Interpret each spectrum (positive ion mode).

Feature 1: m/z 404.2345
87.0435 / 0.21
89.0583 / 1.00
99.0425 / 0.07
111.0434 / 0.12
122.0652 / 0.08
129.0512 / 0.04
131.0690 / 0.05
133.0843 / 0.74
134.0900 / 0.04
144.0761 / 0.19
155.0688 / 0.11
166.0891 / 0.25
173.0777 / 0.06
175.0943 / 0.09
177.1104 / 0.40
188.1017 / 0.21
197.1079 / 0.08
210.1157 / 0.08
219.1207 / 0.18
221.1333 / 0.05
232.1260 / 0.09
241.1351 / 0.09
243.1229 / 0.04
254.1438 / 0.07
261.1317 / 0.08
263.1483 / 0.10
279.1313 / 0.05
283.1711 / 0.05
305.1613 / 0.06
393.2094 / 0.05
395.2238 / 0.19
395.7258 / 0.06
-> Small ions: 144.0761 C5H10N3O2+, 87.0435 C4H7O2+. RT = 199 s

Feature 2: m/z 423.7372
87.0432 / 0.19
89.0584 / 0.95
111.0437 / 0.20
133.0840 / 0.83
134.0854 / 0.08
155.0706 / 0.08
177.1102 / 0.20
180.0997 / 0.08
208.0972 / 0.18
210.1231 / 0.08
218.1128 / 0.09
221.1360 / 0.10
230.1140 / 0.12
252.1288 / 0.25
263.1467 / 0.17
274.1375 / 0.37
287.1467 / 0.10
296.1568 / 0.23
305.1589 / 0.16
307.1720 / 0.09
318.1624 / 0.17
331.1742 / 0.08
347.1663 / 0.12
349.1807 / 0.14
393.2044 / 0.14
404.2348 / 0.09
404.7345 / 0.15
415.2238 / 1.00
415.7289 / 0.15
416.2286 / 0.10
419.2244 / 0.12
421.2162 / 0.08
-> Small ions: 155.0706 C8H11O3+, 87.0432 C4H7O2+. RT = 199 s

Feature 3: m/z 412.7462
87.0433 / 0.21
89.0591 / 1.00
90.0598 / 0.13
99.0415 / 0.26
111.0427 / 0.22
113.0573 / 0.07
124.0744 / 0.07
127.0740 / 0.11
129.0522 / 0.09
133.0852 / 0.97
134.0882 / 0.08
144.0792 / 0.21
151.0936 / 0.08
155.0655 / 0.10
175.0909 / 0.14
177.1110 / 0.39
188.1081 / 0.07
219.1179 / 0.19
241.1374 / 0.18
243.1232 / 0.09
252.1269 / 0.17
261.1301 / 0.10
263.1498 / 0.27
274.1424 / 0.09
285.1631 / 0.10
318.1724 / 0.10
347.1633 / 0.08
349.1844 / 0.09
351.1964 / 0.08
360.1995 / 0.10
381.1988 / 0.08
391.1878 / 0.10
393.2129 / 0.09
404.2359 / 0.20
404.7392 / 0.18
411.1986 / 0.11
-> Small ions: 89.0591 C4H9O2+, 87.0433 C4H7O2+. RT = 200 s

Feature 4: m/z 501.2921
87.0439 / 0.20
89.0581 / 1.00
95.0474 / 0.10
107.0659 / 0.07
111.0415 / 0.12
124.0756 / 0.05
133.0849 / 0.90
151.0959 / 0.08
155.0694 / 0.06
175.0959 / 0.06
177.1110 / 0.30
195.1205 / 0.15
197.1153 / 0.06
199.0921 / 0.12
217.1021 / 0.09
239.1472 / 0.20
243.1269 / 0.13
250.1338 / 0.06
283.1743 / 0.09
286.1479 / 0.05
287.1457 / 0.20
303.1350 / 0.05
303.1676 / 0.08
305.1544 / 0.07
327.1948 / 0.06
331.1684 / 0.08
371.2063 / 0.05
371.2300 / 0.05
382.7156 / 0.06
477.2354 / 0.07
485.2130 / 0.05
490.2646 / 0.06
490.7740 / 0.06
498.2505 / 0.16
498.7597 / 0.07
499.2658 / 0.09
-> Ion formula probably C22H45O12+. A better scan would help confirm this. RT = 200 s

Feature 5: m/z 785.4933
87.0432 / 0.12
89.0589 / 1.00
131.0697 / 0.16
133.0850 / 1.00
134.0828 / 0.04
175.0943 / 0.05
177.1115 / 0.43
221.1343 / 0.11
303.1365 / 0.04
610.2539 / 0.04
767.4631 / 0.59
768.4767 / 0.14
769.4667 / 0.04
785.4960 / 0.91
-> [M+NH4]+ of C34H70O18, probably HO-PEG17-OH, OCCOCCOCCOCCOCCOCCOCCOCCOCCOCCOCCOCCOCCOCCOCCOCCOCCO. The selected precursor is its M+1 isotope peak. Estimated probability 0.77. RT = 200 s

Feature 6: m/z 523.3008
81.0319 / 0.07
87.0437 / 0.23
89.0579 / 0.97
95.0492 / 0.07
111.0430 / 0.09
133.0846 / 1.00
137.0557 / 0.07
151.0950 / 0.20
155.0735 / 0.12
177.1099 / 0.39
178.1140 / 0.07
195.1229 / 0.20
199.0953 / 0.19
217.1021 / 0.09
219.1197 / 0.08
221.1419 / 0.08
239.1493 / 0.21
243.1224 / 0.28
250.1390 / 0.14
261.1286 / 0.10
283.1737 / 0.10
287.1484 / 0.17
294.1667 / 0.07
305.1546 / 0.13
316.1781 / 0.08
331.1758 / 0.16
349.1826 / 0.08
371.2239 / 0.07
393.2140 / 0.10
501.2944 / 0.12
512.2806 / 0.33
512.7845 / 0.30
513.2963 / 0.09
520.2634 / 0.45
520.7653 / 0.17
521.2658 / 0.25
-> Small ions: 95.0492 C6H7O+, 87.0437 C4H7O2+. RT = 201 s

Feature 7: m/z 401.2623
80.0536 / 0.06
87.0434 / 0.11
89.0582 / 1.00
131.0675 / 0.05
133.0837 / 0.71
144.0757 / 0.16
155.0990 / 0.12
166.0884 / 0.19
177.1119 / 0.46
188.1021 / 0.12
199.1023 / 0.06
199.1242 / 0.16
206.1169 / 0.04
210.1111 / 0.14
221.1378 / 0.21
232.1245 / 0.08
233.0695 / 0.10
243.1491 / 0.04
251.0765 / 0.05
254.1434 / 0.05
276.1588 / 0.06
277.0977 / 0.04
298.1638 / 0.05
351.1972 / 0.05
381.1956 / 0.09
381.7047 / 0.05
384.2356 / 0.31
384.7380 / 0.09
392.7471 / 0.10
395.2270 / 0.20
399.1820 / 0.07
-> Precursor loses NH3 to 384.2356. Small ions: 144.0757 C5H10N3O2+, 87.0434 C4H7O2+. RT = 201 s

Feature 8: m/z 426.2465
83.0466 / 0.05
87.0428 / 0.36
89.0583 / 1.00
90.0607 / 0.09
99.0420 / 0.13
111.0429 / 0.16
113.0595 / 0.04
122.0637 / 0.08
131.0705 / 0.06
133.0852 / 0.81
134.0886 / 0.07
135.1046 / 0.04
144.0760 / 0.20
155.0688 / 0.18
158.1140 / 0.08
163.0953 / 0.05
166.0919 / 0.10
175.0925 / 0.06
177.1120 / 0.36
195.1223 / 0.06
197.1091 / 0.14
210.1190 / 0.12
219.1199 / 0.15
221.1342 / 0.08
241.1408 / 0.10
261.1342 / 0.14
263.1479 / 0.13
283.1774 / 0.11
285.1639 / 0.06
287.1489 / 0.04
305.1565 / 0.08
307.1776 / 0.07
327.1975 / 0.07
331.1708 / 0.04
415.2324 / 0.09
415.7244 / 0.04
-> Small ions: 144.0760 C5H10N3O2+, 131.0705 C6H11O3+. RT = 201 s

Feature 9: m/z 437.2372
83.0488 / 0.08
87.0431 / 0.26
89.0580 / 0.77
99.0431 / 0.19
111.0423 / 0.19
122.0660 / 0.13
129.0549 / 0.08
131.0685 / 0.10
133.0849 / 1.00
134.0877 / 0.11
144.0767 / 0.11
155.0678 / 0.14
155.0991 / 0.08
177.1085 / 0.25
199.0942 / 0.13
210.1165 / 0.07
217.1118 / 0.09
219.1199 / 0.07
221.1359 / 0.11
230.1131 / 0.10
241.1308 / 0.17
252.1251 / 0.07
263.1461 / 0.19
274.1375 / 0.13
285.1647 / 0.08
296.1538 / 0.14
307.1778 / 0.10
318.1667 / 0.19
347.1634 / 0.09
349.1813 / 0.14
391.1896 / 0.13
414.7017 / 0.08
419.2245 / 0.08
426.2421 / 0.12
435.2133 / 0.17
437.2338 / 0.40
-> Ion formula probably C18H38NaO10+. A better scan would help confirm this. RT = 202 s

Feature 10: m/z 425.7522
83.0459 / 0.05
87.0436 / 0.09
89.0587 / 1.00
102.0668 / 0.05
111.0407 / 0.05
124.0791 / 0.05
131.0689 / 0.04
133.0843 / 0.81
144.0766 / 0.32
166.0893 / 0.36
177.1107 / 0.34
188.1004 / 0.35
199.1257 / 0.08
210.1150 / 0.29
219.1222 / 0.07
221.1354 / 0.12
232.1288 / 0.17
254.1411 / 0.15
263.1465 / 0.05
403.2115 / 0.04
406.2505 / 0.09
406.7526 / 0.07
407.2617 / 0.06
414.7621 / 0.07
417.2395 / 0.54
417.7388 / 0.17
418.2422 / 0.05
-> Small ions: 89.0587 C4H9O2+, 87.0436 C4H7O2+. RT = 203 s

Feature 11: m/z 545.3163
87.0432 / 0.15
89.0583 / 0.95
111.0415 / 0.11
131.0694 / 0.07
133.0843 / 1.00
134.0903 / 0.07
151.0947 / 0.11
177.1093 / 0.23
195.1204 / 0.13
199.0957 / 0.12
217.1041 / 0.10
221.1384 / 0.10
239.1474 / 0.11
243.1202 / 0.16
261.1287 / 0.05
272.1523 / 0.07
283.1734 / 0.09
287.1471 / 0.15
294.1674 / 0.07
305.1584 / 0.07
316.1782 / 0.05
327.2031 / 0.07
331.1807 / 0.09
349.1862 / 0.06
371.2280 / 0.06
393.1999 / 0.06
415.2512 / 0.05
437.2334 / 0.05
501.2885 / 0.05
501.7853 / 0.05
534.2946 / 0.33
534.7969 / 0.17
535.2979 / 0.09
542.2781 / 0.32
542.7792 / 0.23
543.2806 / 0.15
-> Ion formula probably C24H49O13+. A better scan would help confirm this. RT = 203 s

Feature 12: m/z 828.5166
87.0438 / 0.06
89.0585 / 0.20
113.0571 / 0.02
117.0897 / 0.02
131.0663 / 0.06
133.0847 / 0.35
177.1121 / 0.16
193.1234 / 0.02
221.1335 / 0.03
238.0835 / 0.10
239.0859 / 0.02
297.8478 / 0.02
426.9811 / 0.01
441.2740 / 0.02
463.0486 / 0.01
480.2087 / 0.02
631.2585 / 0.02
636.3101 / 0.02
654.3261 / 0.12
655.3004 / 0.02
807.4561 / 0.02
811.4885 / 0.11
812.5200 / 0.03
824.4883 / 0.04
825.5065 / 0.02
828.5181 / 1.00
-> [M+NH4]+ of C36H74O19, probably OCCOCCOCCOCCOCCOCCOCCOCCOCCOCCOCCOCCOCCOCCOCCOCCOCCOCCO. Estimated probability 0.71. RT = 203 s.
Possible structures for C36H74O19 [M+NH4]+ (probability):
  OCCOCCOCCOCCOCCOCCOCCOCCOCCOCCOCCOCCOCCOCCOCCOCCOCCOCCO 0.71
  not listed 0.29
Peak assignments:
  m/z 87.0438 C4H7O2+
  m/z 133.0847 C6H13O3+ (piece *CCOCCOCCO)
  m/z 238.0835 C12H14O5+•
  m/z 811.4885 C36H75O19+ loss of NH3
  m/z 828.5181 C36H78NO19+ (precursor)

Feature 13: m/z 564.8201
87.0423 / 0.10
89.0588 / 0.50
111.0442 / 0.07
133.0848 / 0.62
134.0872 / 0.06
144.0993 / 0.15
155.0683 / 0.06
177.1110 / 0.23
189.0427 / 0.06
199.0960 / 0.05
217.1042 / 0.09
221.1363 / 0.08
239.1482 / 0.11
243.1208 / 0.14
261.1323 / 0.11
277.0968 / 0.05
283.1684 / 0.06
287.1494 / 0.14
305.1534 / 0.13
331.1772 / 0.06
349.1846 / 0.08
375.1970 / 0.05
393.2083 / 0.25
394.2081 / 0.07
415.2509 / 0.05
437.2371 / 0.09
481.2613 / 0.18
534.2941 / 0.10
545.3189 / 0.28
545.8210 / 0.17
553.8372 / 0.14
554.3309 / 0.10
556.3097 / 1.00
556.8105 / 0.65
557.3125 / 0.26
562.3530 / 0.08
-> Small ions: 111.0442 C6H7O2+, 89.0588 C4H9O2+. RT = 204 s

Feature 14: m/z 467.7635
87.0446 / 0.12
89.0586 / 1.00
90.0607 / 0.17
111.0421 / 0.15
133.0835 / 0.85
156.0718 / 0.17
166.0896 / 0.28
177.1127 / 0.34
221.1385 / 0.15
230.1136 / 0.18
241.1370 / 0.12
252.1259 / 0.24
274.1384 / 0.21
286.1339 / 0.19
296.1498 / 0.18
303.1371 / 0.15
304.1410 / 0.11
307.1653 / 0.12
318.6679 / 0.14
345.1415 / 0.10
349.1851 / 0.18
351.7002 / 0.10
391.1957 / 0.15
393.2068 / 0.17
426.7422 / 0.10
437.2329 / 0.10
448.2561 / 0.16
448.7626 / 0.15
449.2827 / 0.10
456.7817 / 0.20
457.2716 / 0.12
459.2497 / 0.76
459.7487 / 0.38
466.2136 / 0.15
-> Small ions: 89.0586 C4H9O2+, 87.0446 C4H7O2+. RT = 205 s

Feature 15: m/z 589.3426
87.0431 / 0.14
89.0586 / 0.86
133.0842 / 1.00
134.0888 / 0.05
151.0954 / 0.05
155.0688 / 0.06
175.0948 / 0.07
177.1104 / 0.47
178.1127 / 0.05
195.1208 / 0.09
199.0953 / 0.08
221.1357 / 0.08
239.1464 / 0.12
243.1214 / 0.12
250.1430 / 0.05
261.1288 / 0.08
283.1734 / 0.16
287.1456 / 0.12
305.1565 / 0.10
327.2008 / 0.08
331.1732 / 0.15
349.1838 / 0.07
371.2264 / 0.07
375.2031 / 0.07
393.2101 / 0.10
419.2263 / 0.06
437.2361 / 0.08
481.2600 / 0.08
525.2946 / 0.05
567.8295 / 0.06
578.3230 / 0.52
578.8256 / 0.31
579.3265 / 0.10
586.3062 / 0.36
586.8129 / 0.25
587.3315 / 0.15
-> Ion formula probably C26H53O14+. A better scan would help confirm this. RT = 207 s

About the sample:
Sample origin: Homo sapiens
Instrument: maXis impact HD
Sample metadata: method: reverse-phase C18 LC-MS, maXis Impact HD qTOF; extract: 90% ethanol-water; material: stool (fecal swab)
Study: American Gut Phase 1 - Metabolomics
Accession: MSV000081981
